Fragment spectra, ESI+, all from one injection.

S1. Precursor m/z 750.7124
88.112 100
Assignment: Tentative composition C51H92NO2+. Class: Steroids and steroid derivatives. The spectrum may be mixed. Eluted at 13.5 min. CE 21.

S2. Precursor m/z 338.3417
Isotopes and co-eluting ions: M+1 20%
57.070 1 C4H9+
95.085 1 C7H11+
111.117 1 C8H15+
256.263 8 C16H34NO+
303.304 1 C22H39+
321.315 1 C22H41O+
338.342 100 precursor
Assignment: Likely formula C22H43NO ([M+H]+, ion C22H44NO+). Eluted at 13.5 min. CE 21.
Possible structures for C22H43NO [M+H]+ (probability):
0.11 N-cyclohexylhexadecanamide, CCCCCCCCCCCCCCCC(=O)NC1CCCCC1
0.89 none of these

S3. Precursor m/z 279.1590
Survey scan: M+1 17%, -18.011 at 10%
57.070 7 C4H9+
71.086 8 C5H11+
149.023 100 C8H5O3+
167.034 37 C8H7O4+
279.159 5 precursor
Assignment: [M+H]+ of C16H22O4; best candidate, uncertain: MEHP, CCCCC(CC)COC(=O)c1ccccc1C(=O)O. Class: Benzene and substituted derivatives. Eluted at 13.5 min. CE 21.
Possible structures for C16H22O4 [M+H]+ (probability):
0.67 MEHP, CCCCC(CC)COC(=O)c1ccccc1C(=O)O
0.04 Octyl hydrogen phthalate, CCCCCCCCOC(=O)c1ccccc1C(=O)O
0.29 none of these

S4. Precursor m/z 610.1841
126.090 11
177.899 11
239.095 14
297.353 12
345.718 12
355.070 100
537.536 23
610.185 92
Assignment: Likely siloxane background ion. A better scan would help confirm this. Eluted at 13.4 min. CE 21.

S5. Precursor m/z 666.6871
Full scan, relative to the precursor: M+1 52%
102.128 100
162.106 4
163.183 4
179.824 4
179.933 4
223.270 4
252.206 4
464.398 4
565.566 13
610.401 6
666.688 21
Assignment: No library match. Formula candidates: C42H88N3O2+ 0.19. Eluted at 13.4 min. CE 21.

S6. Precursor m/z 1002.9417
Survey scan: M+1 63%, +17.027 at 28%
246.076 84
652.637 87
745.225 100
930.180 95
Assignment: Tentative composition C64H124NO6+. A better scan would help confirm this. Much of the strong signal is not assigned to this ion. Eluted at 13.5 min. CE 21.

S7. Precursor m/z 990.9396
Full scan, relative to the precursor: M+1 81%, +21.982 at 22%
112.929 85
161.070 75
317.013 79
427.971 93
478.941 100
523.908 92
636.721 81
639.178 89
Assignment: Tentative composition C63H124NO6+. A better scan would help confirm this. Much of the strong signal is not assigned to this ion. Eluted at 13.4 min. CE 21.

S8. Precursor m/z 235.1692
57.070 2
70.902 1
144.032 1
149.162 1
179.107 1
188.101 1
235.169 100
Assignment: [M+H]+ of C15H22O2; a weak lead is 3,5-Ditert-butyl-4-hydroxybenzaldehyde, CC(C)(C)c1cc(C=O)cc(C(C)(C)C)c1O or something close to it. Eluted at 13.4 min. CE 21.

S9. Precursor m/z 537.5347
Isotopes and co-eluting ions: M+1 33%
179.886 2
275.110 3
281.295 32 C18H37N2+
282.279 49 C18H36NO+
299.306 42 C18H39N2O+
316.354 2
393.341 2
537.535 100 precursor
Assignment: [M+H]+ of C34H68N2O2; probably N-[2-(hexadecanoylamino)ethyl]hexadecanamide, CCCCCCCCCCCCCCCC(=O)NCCNC(=O)CCCCCCCCCCCCCCC or a near isomer. Class: Fatty Acyls. Eluted at 13.4 min. CE 21.
Possible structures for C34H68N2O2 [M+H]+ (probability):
0.72 N-[2-(hexadecanoylamino)ethyl]hexadecanamide, CCCCCCCCCCCCCCCC(=O)NCCNC(=O)CCCCCCCCCCCCCCC
0.04 2-hexyl-N-[2-(2-hexyldecanoylamino)ethyl]decanamide, CCCCCCCCC(CCCCCC)C(=O)NCCNC(=O)C(CCCCCC)CCCCCCCC
0.24 none of these

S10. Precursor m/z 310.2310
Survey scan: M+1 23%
104.052 2
106.091 2
125.107 23 C7H13N2+
207.185 51 C13H23N2+
310.231 100 precursor
Assignment: [M+H]+ of C17H31N3S; best candidate, uncertain: N,N'-dicyclohexylthiomorpholine-4-carboximidamide, C1CCC(N=C(NC2CCCCC2)N2CCSCC2)CC1. Eluted at 13.4 min. CE 21.
Possible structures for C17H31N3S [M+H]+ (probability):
0.57 N,N'-dicyclohexylthiomorpholine-4-carboximidamide, C1CCC(N=C(NC2CCCCC2)N2CCSCC2)CC1
0.43 none of these

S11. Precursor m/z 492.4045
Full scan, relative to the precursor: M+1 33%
85.101 4 C6H13+
102.128 100
492.405 10 precursor
Assignment: Tentative composition C30H54NO4+. A better scan would help confirm this. Eluted at 13.4 min. CE 21.

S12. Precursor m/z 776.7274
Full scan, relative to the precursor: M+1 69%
135.117 3
147.117 5 C11H15+
161.133 5 C12H17+
259.243 5
311.269 4
329.297 3
369.351 100 C27H45+
386.951 4
750.000 4
776.729 13 precursor
Assignment: Tentatively the lipid CE 26:3 (C53H90O2, [M+NH4]+). Eluted at 13.4 min. CE 21.

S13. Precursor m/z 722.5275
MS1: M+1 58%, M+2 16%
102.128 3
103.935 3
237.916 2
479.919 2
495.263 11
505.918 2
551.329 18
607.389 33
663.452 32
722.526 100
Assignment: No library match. Formula candidates: C45H73NO4P+ 0.22. Losses from the precursor: C3H9N to 663.452. Eluted at 13.4 min. CE 21.

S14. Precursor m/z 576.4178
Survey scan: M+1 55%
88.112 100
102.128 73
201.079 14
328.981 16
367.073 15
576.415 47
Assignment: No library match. Formula candidates: C34H59NO4P+ 0.19. Eluted at 13.4 min. CE 21.

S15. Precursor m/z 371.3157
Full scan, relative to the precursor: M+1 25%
71.086 14 C5H11+
73.047 22
89.060 21
91.964 11
111.044 43 C6H7O2+
129.055 100 C6H9O3+
147.065 49 C6H11O4+
148.019 13
152.053 15
177.112 13
214.752 14
240.083 12
285.009 22
355.070 35
371.315 33 precursor
Assignment: [M+H]+ of C22H42O4, probably Di(2-ethylhexyl) adipate, CCCCC(CC)COC(=O)CCCCC(=O)OCC(CC)CCCC. Class: Fatty Acyls. Eluted at 13.5 min. CE 21.
Possible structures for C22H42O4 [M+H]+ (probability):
0.86 Di(2-ethylhexyl) adipate, CCCCC(CC)COC(=O)CCCCC(=O)OCC(CC)CCCC
0.03 Dioctyl adipate, CCCCCCCCOC(=O)CCCCC(=O)OCCCCCCCC
0.11 none of these

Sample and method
Source: Homo sapiens; human cytomegalovirus
Mass spectrometer: Thermo Orbitrap Exploris 240
This injection: treatment: HCMV infection with vehicle (water); time: 72 hours post infection; method: positive mode, reversed phase C18; material: cultured primary fibroblast cells; strain: primary human foreskin fibroblasts (HFF); dna synthesis inhibtor: H20 Time
Project: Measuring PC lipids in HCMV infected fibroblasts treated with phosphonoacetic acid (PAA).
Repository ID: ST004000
